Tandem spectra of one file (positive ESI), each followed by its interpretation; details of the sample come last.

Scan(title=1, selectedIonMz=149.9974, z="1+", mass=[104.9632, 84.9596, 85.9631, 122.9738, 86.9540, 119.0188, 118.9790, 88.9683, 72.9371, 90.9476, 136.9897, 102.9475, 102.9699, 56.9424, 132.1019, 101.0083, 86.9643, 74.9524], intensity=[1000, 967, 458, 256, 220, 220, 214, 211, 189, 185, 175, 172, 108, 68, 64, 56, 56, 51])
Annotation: Reads as inorganic or metal-containing ion. Estimated probability 0.80. RT 9.8 min.

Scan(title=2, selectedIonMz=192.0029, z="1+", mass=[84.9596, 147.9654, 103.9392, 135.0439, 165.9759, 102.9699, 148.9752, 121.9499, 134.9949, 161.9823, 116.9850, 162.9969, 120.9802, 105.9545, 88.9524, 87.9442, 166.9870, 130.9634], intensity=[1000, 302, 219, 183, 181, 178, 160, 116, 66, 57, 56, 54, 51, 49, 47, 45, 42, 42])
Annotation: Reads as inorganic or metal-containing ion. Estimated probability 0.80. RT 9.8 min.

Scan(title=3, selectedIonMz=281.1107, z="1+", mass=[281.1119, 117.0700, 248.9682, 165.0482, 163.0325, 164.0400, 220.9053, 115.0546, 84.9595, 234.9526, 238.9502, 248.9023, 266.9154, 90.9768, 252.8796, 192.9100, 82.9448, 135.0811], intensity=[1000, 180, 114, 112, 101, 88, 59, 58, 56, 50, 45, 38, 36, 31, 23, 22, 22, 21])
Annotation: Ion formula C17H17N2S+; adduct and structure open. Another ion of the same compound would help confirm this. RT 9.7 min.

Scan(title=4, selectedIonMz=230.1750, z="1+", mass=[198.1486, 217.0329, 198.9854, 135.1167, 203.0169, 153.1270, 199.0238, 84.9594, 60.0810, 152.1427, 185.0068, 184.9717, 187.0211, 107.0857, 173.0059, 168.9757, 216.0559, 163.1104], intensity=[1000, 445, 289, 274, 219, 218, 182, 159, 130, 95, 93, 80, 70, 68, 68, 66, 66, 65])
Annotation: Ion C12H24NO3+, likely [M+H]+ of C12H23NO3; structure open. Estimated probability 0.85. RT 9.8 min.
Peak formulas, by exact mass: 60.0810 = C3H10N+; 107.0857 = C8H11+; 135.1167 = C10H15+ (C2H9NO3 lost); 152.1427 = C10H18N+ (C2H6O3 lost); 153.1270 = C10H17O+ (C2H7NO2 lost); 198.1486 = C11H20NO2+ (CH4O lost)

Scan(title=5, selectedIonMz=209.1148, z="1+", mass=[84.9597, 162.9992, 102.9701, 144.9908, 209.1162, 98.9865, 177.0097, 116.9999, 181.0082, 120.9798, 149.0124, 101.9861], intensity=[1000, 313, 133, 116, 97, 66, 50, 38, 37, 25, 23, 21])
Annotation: Ion formula probably C10H18NaO3+. Another ion of the same compound would help confirm this. Much of the strong signal is not assigned to this ion. RT 9.8 min.

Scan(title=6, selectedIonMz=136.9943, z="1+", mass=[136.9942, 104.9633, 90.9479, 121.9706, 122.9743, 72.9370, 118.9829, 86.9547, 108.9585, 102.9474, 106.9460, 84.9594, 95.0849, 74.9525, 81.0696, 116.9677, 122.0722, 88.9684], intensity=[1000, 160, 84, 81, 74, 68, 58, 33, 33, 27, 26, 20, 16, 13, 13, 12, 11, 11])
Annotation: Reads as inorganic or metal-containing ion. Estimated probability 0.80. RT 9.8 min.

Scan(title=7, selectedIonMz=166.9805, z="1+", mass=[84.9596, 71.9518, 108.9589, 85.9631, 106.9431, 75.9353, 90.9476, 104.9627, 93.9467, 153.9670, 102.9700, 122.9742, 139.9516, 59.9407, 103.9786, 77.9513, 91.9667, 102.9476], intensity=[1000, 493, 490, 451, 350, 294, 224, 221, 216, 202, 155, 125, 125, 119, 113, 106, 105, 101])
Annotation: Reads as inorganic or metal-containing ion. Estimated probability 0.80. RT 9.8 min.

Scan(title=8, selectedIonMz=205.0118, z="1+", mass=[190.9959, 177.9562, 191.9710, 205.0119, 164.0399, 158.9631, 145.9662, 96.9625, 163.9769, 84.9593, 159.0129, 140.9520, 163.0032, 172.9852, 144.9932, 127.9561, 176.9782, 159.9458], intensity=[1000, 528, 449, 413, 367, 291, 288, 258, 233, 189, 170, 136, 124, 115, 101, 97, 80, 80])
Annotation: Reads as inorganic or metal-containing ion. Estimated probability 0.80. RT 9.8 min.

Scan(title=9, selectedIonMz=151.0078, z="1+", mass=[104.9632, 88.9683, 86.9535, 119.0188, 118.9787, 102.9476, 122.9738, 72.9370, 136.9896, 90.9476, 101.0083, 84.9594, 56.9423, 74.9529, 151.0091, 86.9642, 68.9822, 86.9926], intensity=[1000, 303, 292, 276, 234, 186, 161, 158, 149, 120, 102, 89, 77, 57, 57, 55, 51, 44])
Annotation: Reads as inorganic or metal-containing ion. Estimated probability 0.80. RT 9.8 min.

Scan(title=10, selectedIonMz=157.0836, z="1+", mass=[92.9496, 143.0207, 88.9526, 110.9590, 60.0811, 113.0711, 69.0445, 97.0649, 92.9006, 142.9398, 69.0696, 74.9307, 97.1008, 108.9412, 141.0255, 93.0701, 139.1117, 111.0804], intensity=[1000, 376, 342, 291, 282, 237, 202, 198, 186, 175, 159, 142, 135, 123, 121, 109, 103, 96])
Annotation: Ion formula probably C6H14NaO3+. The call may need more than this one scan. RT 9.8 min.

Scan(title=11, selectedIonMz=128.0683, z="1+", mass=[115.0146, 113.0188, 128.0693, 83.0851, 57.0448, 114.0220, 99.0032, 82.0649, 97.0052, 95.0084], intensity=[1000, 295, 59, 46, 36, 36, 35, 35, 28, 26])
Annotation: Ion formula C4H11NNaO2+; adduct and structure open. Another ion of the same compound would help confirm this. Much of the strong signal is not assigned to this ion. RT 9.8 min.

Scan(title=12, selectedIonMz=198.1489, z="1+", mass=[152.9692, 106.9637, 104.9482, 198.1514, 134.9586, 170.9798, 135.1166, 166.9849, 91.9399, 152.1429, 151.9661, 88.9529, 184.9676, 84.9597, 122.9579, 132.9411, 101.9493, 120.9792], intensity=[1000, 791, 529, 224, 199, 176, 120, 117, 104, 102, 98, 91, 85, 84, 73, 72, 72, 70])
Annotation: Ion formula C11H20NO2+; adduct and structure open. This scan alone may not settle the call. Much of the strong signal is not assigned to this ion. RT 9.8 min.

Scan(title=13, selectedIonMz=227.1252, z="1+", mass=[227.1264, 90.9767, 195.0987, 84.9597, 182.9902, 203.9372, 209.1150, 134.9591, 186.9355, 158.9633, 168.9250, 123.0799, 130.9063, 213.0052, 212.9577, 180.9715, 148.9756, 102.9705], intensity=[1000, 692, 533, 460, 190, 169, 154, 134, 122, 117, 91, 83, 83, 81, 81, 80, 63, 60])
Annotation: Ion C10H20NaO4+, likely [M+Na]+ of C10H20O4; structure open. Much of the strong signal is not assigned to this ion. RT 9.8 min.

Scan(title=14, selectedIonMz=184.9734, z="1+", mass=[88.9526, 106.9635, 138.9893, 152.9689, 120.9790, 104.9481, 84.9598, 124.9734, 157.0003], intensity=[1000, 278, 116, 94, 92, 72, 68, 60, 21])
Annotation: Reads as inorganic or metal-containing ion. Estimated probability 0.80. RT 9.8 min.

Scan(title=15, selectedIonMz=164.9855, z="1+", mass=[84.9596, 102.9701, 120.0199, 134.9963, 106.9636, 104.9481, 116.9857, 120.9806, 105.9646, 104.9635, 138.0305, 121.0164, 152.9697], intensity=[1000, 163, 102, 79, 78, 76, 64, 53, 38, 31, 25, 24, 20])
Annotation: Reads as inorganic or metal-containing ion. Estimated probability 0.80. RT 9.8 min.

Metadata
Organism or sample type: Mus musculus
Instrument: Q Exactive HF
This injection: material: pancreatic islets
Study: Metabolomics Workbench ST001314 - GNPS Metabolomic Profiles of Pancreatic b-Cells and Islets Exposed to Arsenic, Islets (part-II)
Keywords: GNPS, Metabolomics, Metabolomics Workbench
